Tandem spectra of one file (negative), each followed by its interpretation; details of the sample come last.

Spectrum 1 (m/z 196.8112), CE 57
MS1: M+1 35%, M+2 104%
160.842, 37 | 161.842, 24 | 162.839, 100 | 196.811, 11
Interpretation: Likely inorganic or metal-containing ion. tR 404 s.

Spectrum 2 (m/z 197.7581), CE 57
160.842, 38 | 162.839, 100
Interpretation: Likely inorganic or metal-containing ion. The spectrum may be mixed. tR 404 s.

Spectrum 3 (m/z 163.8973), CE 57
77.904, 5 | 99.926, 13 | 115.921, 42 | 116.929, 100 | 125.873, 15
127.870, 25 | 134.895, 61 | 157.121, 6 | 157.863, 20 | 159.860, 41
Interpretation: Likely inorganic or metal-containing ion. tR 404 s.

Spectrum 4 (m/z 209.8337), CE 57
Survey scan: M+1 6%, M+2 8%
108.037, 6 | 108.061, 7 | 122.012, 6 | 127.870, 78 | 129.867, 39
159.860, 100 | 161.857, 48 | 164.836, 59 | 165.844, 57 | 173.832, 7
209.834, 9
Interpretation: Likely inorganic or metal-containing ion. tR 405 s.

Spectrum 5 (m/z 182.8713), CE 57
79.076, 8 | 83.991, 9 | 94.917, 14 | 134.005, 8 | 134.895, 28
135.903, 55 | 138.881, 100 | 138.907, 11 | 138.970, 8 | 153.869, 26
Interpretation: Likely inorganic or metal-containing ion. tR 405 s.

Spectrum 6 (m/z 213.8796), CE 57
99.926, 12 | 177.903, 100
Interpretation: Likely inorganic or metal-containing ion. tR 405 s.

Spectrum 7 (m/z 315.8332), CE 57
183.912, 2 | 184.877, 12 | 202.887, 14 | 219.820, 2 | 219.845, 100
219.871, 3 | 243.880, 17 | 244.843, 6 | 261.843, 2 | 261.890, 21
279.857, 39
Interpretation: Likely inorganic or metal-containing ion. tR 406 s.

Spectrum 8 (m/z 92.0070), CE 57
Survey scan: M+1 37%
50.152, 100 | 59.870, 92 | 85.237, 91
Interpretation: Ion formula probably C2H3O4-. What was isolated is the M+1 isotope of that ion. tR 410 s.

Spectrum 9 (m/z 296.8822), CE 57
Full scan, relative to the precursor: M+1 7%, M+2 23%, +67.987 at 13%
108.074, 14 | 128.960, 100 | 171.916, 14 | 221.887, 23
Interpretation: Likely inorganic or metal-containing ion. tR 413 s.

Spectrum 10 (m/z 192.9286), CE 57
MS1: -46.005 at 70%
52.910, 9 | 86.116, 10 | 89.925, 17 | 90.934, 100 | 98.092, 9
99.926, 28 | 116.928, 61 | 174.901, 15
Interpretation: Likely inorganic or metal-containing ion. tR 417 s.

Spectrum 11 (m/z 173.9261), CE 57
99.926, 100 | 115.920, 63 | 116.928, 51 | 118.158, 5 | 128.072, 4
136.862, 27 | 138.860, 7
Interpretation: Likely metal adduct ion. tR 420 s.

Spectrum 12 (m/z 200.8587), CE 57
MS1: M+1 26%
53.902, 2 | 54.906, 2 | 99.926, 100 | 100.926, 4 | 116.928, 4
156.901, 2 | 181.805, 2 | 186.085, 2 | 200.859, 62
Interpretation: Likely inorganic or metal-containing ion. tR 420 s.

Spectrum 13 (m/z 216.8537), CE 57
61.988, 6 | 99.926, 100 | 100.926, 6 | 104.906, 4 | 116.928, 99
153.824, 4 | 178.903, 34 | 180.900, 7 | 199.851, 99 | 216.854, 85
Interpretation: Likely inorganic or metal-containing ion. tR 423 s.

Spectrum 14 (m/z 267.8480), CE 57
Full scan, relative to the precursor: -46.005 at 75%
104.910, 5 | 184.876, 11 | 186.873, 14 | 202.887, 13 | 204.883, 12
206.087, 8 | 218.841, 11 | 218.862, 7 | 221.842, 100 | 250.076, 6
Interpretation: Likely inorganic or metal-containing ion. tR 425 s.

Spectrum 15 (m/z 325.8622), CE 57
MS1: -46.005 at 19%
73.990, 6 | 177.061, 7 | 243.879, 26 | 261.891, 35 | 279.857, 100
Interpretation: Likely inorganic or metal-containing ion. tR 425 s.

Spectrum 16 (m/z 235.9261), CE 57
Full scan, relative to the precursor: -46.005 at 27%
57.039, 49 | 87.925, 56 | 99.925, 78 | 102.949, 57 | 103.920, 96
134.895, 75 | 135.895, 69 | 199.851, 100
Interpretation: Likely inorganic or metal-containing ion. tR 425 s.

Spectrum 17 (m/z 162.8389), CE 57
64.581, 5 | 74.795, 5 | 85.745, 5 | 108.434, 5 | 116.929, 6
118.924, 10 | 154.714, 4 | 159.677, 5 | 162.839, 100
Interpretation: Likely inorganic or metal-containing ion. A better scan would help confirm this. tR 426 s.

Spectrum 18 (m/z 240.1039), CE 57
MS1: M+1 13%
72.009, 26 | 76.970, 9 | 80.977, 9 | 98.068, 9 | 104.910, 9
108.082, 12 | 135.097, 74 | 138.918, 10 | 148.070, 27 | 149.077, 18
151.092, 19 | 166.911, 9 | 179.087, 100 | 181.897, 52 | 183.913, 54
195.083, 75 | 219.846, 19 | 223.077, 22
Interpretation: Losses from the precursor: NH3 to 223.077, CH3NO to 195.083. No formula scored well. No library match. tR 427 s.

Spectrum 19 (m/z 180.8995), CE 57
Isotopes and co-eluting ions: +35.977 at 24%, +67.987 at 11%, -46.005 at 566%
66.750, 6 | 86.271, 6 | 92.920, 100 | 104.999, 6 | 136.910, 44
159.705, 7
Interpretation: Likely inorganic or metal-containing ion. A better scan would help confirm this. tR 428 s.

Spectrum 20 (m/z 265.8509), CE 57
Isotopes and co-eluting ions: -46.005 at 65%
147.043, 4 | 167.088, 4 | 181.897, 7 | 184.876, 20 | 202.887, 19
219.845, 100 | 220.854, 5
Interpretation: Likely inorganic or metal-containing ion. tR 428 s.

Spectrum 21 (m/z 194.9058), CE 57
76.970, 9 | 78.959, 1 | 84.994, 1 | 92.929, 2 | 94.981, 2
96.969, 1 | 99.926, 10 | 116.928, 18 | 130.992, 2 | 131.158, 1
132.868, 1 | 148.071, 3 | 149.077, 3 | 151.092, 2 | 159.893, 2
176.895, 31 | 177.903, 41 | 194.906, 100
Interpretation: Likely inorganic or metal-containing ion. tR 430 s.

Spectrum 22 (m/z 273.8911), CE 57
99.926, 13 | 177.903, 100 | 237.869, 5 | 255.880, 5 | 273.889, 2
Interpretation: Likely inorganic or metal-containing ion. tR 432 s.

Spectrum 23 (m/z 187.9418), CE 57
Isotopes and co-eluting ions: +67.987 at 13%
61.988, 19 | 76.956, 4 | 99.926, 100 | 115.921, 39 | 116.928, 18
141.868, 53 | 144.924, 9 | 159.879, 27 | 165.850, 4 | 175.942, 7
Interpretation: Likely inorganic or metal-containing ion. tR 438 s.

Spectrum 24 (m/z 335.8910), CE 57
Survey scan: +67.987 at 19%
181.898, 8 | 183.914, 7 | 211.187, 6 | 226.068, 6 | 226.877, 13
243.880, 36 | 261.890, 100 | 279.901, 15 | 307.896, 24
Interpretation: Likely inorganic or metal-containing ion. tR 439 s.

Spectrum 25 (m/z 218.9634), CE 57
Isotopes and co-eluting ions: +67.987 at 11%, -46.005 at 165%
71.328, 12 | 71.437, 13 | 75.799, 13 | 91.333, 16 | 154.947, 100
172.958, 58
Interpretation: Losses from the precursor: CH2O2 to 172.958, CH2O2 + H2O to 154.947. Ion formula probably C3H7O7S2-. A better scan would help confirm this. tR 448 s.

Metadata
Mass spectrometer: Thermo Q Exactive HF hybrid Orbitrap
Sample metadata: run type: blank
Project: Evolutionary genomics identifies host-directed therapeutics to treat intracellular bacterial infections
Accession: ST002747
